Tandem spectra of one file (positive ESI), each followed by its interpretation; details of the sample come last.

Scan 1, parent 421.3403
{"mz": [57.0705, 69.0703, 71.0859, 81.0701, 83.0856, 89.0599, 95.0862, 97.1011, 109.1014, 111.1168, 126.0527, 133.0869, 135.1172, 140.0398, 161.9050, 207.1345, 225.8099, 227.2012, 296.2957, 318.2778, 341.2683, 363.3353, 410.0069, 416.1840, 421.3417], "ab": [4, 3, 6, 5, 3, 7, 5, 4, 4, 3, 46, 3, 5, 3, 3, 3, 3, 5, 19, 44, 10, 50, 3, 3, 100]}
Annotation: Likely pendecamaine, CCCCCCCCCCCCCCCC(=O)NCCC[N+](C)(C)CC(=O)[O-] or a close isomer (C23H46N2O3, [M+Na]+). Confidence 0.75. tR 5.3 min.
Ranked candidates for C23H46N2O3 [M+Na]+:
- pendecamaine, CCCCCCCCCCCCCCCC(=O)NCCC[N+](C)(C)CC(=O)[O-] (0.75)
- other (0.25)
Peak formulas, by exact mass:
- 421.3417 precursor
- 363.3353 C21H44N2NaO+ (loss of C2H2O2)
- 318.2778 C19H37NNaO+
- 296.2957 C19H38NO+
- 227.2012 C14H27O2+
- 135.1172 C10H15+
- 126.0527 C4H9NNaO2+
- 111.1168 C8H15+
- 109.1014 C8H13+
- 97.1011 C7H13+
- 95.0862 C7H11+
- 83.0856 C6H11+
- 81.0701 C6H9+
- 71.0859 C5H11+
- 69.0703 C5H9+
- 57.0705 C4H9+

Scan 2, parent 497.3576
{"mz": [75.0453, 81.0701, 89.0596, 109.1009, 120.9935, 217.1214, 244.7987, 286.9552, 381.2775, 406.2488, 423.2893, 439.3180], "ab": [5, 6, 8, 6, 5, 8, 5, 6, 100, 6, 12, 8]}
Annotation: Small ions: 109.1009 C8H13+, 89.0596 C4H9O2+, 81.0701 C6H9+. tR 6.6 min.

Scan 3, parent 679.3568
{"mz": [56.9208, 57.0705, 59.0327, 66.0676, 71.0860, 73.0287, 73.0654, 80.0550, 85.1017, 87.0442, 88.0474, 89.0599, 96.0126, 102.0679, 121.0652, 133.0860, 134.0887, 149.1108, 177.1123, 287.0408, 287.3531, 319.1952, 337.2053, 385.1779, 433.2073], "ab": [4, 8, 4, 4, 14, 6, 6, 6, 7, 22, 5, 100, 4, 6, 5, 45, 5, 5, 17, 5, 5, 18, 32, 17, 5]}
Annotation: Small ions: 133.0860 C6H13O3+, 121.0652 C8H9O+, 89.0599 C4H9O2+, 87.0442 C4H7O2+, 85.1017 C6H13+, 73.0654 C4H9O+, 73.0287 C3H5O2+, 71.0860 C5H11+, 57.0705 C4H9+. tR 5.4 min.

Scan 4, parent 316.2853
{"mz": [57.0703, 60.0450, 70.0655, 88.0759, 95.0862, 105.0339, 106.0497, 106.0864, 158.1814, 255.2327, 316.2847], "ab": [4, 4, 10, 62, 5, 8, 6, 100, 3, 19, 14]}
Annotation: Likely N,N-bis(2-hydroxyethyl)tetradecanamide, CCCCCCCCCCCCCC(=O)N(CCO)CCO or a close isomer (C18H37NO3, [M+H]+). Confidence 0.73. tR 5.3 min.
Ranked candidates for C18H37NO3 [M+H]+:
- N,N-bis(2-hydroxyethyl)tetradecanamide, CCCCCCCCCCCCCC(=O)N(CCO)CCO (0.73)
- other (0.27)
Peak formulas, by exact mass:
- 316.2847 precursor
- 255.2327 C16H31O2+ (loss of C2H7NO)
- 106.0864 C4H12NO2+
- 106.0497 C3H8NO3+
- 95.0862 C7H11+
- 88.0759 C4H10NO+
- 70.0655 C4H8N+
- 57.0703 C4H9+

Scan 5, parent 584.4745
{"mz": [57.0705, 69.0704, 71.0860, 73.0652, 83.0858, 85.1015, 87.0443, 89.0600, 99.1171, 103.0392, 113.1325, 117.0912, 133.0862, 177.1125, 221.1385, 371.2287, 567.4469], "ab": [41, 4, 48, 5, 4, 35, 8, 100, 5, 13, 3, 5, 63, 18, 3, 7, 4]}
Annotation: [M+NH4]+ of C30H62O9; a weak lead is CCCCCCCCCCCCCCOCCOCCOCCOCCOCCOCCOCCOCCO or something close to it. Confidence 0.51. tR 6.0 min.
Ranked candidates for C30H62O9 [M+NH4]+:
- CCCCCCCCCCCCCCOCCOCCOCCOCCOCCOCCOCCOCCO (0.51)
- other (0.49)
Peak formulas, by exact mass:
- 567.4469 C30H63O9+ (loss of NH3)
- 371.2287 C16H35O9+
- 177.1125 C8H17O4+
- 133.0862 C6H13O3+
- 117.0912 C6H13O2+
- 103.0392 C4H7O3+
- 99.1171 C7H15+
- 89.0600 C4H9O2+
- 87.0443 C4H7O2+
- 85.1015 C6H13+
- 83.0858 C6H11+
- 73.0652 C4H9O+
- 71.0860 C5H11+
- 69.0704 C5H9+
- 57.0705 C4H9+

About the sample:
Source: Homo sapiens
Mass spectrometer: Q Exactive
Sample: treatment: bacteriophage therapy with antibiotics; time: day 5; material: skin swab; method: C18 reverse phase, positive ESI, Q Exactive; extract: ethanol-water (1:1); clinical group: Staphylococcus aureus device infection
Study: Bacteriophage
